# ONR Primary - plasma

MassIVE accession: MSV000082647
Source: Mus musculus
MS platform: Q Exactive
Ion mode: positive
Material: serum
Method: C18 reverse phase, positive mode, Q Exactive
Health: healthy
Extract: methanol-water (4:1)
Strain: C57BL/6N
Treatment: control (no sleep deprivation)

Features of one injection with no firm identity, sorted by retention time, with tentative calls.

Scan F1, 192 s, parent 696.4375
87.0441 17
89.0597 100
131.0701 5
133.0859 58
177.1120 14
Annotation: [M+NH4]+ of C30H62O16, probably HO-PEG15-OH, OCCOCCOCCOCCOCCOCCOCCOCCOCCOCCOCCOCCOCCOCCOCCO. Likely class: Organooxygen compounds.
Fragment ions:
87.0441 C4H7O2+
89.0597 C4H9O2+ from *CCOCCO
131.0701 C6H11O3+
133.0859 C6H13O3+ from *CCOCCOCCO
177.1120 C8H17O4+ from *CCOCCOCCOCCO
Structure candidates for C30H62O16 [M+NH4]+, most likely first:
0.89 HO-PEG15-OH, OCCOCCOCCOCCOCCOCCOCCOCCOCCOCCOCCOCCOCCOCCOCCO
0.11 something else

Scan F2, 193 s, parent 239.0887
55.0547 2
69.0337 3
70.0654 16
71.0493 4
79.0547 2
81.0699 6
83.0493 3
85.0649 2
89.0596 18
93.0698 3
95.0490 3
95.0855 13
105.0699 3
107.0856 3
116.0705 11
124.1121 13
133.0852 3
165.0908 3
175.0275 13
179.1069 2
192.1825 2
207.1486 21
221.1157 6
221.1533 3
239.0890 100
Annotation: Low-mass fragments fit 116.0705 C5H10NO2+, 107.0856 C8H11+, 95.0855 C7H11+, 95.0490 C6H7O+, 93.0698 C7H9+, 89.0596 C4H9O2+, 85.0649 C5H9O+, 83.0493 C5H7O+, 81.0699 C6H9+, 79.0547 C6H7+, 71.0493 C4H7O+, 70.0654 C4H8N+, 69.0337 C4H5O+, 55.0547 C4H7+. Possible markers: 89.0596 (polyethylene glycol unit), 70.0654 (proline immonium).

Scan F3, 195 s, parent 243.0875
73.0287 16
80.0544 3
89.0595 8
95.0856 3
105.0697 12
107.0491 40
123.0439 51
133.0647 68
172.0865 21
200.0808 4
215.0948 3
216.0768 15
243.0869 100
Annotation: [M+H]+ of C12H10N4O2, probably lumichrome, Cc1cc2nc3[nH]c(=O)[nH]c(=O)c3nc2cc1C. Likely class: Pteridines and derivatives.
Fragment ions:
73.0287 C3H5O2+
105.0697 C8H9+
107.0491 C7H7O+
123.0439 C7H7O2+
133.0647 C9H9O+
172.0865 C10H10N3+
200.0808 C11H10N3O+
216.0768 C11H10N3O2+
243.0869 C12H11N4O2+ precursor
Structure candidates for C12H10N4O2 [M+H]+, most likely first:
0.84 lumichrome, Cc1cc2nc3[nH]c(=O)[nH]c(=O)c3nc2cc1C
0.16 something else

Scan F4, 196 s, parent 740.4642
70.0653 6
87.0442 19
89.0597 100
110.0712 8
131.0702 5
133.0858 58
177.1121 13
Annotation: [M+NH4]+ of C32H66O17, probably HO-PEG16-OH, OCCOCCOCCOCCOCCOCCOCCOCCOCCOCCOCCOCCOCCOCCOCCOCCO.
Fragment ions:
87.0442 C4H7O2+
89.0597 C4H9O2+ from *CCOCCO
131.0702 C6H11O3+
133.0858 C6H13O3+ from *CCOCCOCCO
177.1121 C8H17O4+ from *CCOCCOCCOCCO
Structure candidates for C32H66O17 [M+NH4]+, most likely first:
0.83 HO-PEG16-OH, OCCOCCOCCOCCOCCOCCOCCOCCOCCOCCOCCOCCOCCOCCOCCOCCO
0.17 something else

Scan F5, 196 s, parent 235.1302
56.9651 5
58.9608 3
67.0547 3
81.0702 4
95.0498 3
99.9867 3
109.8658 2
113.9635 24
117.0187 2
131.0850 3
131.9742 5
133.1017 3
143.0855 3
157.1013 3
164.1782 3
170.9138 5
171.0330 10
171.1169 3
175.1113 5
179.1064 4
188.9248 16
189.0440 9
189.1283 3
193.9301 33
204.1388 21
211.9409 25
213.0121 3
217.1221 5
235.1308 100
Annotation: Ion formula probably C12H20NaO3+. The call may need more than this one scan.

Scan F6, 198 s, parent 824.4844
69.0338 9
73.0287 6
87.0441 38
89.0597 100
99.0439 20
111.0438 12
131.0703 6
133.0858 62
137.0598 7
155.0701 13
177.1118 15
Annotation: Ion formula probably C36H74NO19+.
Fragment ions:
69.0338 C4H5O+
73.0287 C3H5O2+
87.0441 C4H7O2+
89.0597 C4H9O2+
99.0439 C5H7O2+
111.0438 C6H7O2+
131.0703 C6H11O3+
133.0858 C6H13O3+
137.0598 C8H9O2+
155.0701 C8H11O3+
177.1118 C8H17O4+
Structure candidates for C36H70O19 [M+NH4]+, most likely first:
0.09 OCCOCCOCCOCCOCCOCCOCCOCCOC1COC2C(OCCOCCOCCOCCOCCOCCOCCO)COC12 (in silico)
0.03 OCCOCCOCCOCCOCCOCCOCCOCCOCCOC1COC2C(OCCOCCOCCOCCOCCOCCO)COC12 (in silico)
0.88 something else

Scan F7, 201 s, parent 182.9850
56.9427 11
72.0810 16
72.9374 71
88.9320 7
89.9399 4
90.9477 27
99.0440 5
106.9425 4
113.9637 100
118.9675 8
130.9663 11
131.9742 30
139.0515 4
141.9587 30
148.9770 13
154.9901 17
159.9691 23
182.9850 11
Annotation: Likely inorganic or metal-containing ion.

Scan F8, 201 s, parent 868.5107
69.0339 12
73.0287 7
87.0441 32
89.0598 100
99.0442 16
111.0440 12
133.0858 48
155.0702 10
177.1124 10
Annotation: Low-mass fragments fit 155.0702 C8H11O3+, 133.0858 C6H13O3+, 111.0440 C6H7O2+, 99.0442 C5H7O2+, 89.0598 C4H9O2+, 87.0441 C4H7O2+, 73.0287 C3H5O2+, 69.0339 C4H5O+. Possible markers: 133.0858 (polyethylene glycol unit), 89.0598 (polyethylene glycol unit).
